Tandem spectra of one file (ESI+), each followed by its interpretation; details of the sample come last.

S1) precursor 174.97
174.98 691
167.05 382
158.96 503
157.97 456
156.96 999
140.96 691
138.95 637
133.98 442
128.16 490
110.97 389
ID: Reads as inorganic or metal-containing ion. Confidence 0.65. Retention time: 5.4 min.

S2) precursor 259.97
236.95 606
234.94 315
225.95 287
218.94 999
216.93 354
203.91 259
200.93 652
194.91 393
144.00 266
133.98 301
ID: Reads as inorganic or metal-containing ion. Confidence 0.65. Retention time: 5.5 min.

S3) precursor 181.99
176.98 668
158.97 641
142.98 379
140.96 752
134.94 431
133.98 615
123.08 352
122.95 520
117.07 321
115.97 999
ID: Reads as inorganic or metal-containing ion. Confidence 0.65. Retention time: 5.7 min.

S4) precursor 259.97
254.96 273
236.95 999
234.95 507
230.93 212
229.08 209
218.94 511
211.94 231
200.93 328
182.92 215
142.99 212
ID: Reads as inorganic or metal-containing ion. Confidence 0.65. Retention time: 5.7 min.

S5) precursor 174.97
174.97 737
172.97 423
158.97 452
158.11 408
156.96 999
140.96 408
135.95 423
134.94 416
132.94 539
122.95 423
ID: Reads as inorganic or metal-containing ion. Confidence 0.65. Retention time: 5.8 min.

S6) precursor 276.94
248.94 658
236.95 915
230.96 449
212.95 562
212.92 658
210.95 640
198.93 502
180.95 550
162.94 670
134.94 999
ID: Reads as inorganic or metal-containing ion. Confidence 0.65. Retention time: 5.8 min.

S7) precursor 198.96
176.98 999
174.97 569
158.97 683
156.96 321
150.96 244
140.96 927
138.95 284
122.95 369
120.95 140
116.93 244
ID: Reads as inorganic or metal-containing ion. Confidence 0.80. Retention time: 5.9 min.

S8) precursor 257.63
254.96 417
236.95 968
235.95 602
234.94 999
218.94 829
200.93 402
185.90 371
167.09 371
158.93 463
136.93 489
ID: Reads as inorganic or metal-containing ion. Confidence 0.65. Retention time: 5.9 min.

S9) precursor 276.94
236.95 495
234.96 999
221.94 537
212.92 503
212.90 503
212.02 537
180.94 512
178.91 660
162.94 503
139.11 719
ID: Reads as inorganic or metal-containing ion. Confidence 0.65. Retention time: 5.9 min.

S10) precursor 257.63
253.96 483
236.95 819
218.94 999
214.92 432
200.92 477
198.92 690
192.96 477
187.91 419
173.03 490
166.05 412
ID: Reads as inorganic or metal-containing ion. Confidence 0.65. Retention time: 6.0 min.

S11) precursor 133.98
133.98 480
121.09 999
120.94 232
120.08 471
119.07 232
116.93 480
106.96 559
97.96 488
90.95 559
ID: Reads as inorganic or metal-containing ion. Confidence 0.80. Retention time: 6.0 min.

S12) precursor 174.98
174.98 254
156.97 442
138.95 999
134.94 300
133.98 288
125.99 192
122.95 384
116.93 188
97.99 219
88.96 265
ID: Reads as inorganic or metal-containing ion. Confidence 0.65. Retention time: 6.0 min.

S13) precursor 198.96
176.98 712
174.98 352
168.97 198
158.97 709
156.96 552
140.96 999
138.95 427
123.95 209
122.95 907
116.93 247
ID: Reads as inorganic or metal-containing ion. Confidence 0.80. Retention time: 6.0 min.

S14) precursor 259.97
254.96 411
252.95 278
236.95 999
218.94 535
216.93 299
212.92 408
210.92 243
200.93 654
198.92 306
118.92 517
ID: Reads as inorganic or metal-containing ion. Confidence 0.65. Retention time: 6.0 min.

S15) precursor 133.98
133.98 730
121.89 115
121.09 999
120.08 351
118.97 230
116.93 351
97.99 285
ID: Reads as inorganic or metal-containing ion. A better scan would help confirm this. Confidence 0.78. Retention time: 6.0 min.
